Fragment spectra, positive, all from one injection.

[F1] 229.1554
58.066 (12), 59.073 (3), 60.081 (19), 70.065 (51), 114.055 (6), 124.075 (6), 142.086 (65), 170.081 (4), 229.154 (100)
Likely Tmap, CC(C(=O)N1CCCC1C(=O)[O-])[N+](C)(C)C (C11H21N2O3, [M]+). Class: Carboxylic acids and derivatives. Confidence 0.70.
Possible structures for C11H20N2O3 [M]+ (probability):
- Tmap, CC(C(=O)N1CCCC1C(=O)[O-])[N+](C)(C)C 70%
- none of these 30%
Peaks:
- 229.154: C11H21N2O3+ precursor
- 170.081: C8H12NO3+
- 142.086: C7H12NO2+
- 124.075: C7H10NO+
- 114.055: C5H8NO2+
- 70.065: C4H8N+ pyrrolinium (proline/pyrrolidine immonium)
- 60.081: C3H10N+ protonated trimethylamine
- 58.066: C3H8N+

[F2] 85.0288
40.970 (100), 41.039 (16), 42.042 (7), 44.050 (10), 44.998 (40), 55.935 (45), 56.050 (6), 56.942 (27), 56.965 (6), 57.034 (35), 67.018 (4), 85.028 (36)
Ion formula probably C4H5O2+. This spectrum alone may not be enough to confirm it. Some main peaks are unassigned, so the spectrum may be mixed.

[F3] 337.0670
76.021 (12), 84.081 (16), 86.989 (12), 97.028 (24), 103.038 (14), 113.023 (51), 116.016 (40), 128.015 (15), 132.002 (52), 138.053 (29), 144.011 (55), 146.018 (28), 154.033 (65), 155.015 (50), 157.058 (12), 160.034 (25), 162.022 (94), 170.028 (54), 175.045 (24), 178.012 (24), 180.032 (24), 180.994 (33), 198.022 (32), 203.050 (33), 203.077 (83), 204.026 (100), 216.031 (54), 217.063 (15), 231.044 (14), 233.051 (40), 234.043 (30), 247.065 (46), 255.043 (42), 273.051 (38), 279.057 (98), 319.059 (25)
By mass alone: 113.023 C5H5O3+, 97.028 C5H5O2+, 84.081 C5H10N+.

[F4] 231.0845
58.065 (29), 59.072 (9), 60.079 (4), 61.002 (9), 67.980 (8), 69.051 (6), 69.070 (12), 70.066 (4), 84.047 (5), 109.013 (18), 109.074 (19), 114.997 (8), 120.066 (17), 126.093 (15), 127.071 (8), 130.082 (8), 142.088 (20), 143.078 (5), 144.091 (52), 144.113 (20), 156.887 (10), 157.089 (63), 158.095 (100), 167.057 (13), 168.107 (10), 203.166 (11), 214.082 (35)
By mass alone: 69.070 C5H9+, 58.065 C3H8N+.

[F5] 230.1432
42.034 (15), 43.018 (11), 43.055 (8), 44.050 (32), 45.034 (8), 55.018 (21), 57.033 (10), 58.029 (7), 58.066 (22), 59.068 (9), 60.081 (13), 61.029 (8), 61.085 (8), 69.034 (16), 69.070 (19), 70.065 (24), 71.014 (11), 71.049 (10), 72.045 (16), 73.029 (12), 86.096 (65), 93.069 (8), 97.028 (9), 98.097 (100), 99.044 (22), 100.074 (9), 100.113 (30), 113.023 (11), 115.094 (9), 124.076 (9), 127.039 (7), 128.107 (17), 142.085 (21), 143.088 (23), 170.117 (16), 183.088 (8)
By mass alone: 98.097 C6H12N+, 86.096 C5H12N+, 70.065 C4H8N+, 69.070 C5H9+, 43.055 C3H7+, 42.034 C2H4N+.

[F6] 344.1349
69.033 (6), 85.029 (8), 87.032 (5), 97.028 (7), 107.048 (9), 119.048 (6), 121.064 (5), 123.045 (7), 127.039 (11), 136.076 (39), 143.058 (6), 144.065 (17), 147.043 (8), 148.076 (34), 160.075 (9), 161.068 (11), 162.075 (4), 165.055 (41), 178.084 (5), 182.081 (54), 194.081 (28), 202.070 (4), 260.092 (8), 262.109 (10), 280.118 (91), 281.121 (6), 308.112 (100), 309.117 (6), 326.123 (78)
[M+H]+ of C15H21NO8; probably N-Fructosyl tyrosine, O=C(O)C(Cc1ccc(O)cc1)NCC1(O)OC(CO)C(O)C1O or a near isomer. Confidence 0.86.
Possible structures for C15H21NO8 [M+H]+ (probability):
- N-Fructosyl tyrosine, O=C(O)C(Cc1ccc(O)cc1)NCC1(O)OC(CO)C(O)C1O 26%
- N-(1-deoxy-fructopyranos-1-yl)-tyrosine betaine, O=C(O)C(Cc1ccc(O)cc1)NCC1(O)OCC(O)C(O)C1O 15%
- O=C(O)C(Cc1ccc(O)cc1)NCC(=O)C(O)C(O)C(O)CO 3%
- none of these 56%
Peaks:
- 326.123: C15H20NO7+
- 308.112: C15H18NO6+
- 280.118: C14H18NO5+
- 260.092: C14H14NO4+
- 202.070: C8H12NO5+
- 194.081: C10H12NO3+
- 182.081: C9H12NO3+
- 165.055: C9H9O3+
- 162.075: C6H12NO4+
- 160.075: C10H10NO+
- 148.076: C9H10NO+
- 147.043: C9H7O2+
- 144.065: C6H10NO3+
- 136.076: C8H10NO+
- 127.039: C6H7O3+
- 123.045: C7H7O2+
- 121.064: C8H9O+
- 119.048: C8H7O+
- 107.048: C7H7O+
- 97.028: C5H5O2+
- 85.029: C4H5O2+
- 69.033: C4H5O+

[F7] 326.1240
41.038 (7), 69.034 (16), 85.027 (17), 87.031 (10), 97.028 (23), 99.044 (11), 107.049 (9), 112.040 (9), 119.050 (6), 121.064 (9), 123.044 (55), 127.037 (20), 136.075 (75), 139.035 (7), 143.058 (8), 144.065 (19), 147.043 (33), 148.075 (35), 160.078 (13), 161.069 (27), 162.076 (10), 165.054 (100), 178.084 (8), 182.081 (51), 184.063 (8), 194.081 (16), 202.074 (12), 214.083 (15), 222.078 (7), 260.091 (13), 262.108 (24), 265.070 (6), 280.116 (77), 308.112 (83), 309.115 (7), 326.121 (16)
[M+H-H2O]+ of C15H21NO8; probably N-Fructosyl tyrosine, O=C(O)C(Cc1ccc(O)cc1)NCC1(O)OC(CO)C(O)C1O or a near isomer. Class: Carboxylic acids and derivatives. Confidence 0.71.
Possible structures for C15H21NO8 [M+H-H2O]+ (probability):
- N-Fructosyl tyrosine, O=C(O)C(Cc1ccc(O)cc1)NCC1(O)OC(CO)C(O)C1O 25%
- N-(1-deoxy-fructopyranos-1-yl)-tyrosine betaine, O=C(O)C(Cc1ccc(O)cc1)NCC1(O)OCC(O)C(O)C1O 12%
- O=C(O)C(Cc1ccc(O)cc1)NCC(=O)C(O)C(O)C(O)CO 8%
- O=C(O)C(Cc1ccc(O)cc1)NC1(CO)OC(CO)C(O)C1O 7%
- none of these 48%
Peaks:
- 326.121: C15H20NO7+ precursor
- 308.112: C15H18NO6+
- 265.070: C13H13O6+
- 260.091: C14H14NO4+
- 214.083: C10H14O5+•
- 194.081: C10H12NO3+
- 182.081: C9H12NO3+
- 165.054: C9H9O3+
- 162.076: C6H12NO4+
- 148.075: C9H10NO+
- 147.043: C9H7O2+
- 144.065: C6H10NO3+
- 136.075: C8H10NO+
- 123.044: C7H7O2+
- 121.064: C8H9O+
- 112.040: C5H6NO2+
- 107.049: C7H7O+
- 99.044: C5H7O2+
- 97.028: C5H5O2+
- 85.027: C4H5O2+
- 69.034: C4H5O+
- 41.038: C3H5+

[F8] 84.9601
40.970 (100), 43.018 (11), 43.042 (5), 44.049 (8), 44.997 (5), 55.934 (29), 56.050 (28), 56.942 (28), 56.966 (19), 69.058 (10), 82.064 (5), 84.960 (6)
Likely inorganic or metal-containing ion. Confidence 0.80.

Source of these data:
Organism or sample type: Homo sapiens
Mass spectrometer: 6545 Q-TOF LC/MS
Study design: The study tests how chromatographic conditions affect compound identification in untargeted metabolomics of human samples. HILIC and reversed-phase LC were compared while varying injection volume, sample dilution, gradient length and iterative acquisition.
Dose: 20 uL injection
Data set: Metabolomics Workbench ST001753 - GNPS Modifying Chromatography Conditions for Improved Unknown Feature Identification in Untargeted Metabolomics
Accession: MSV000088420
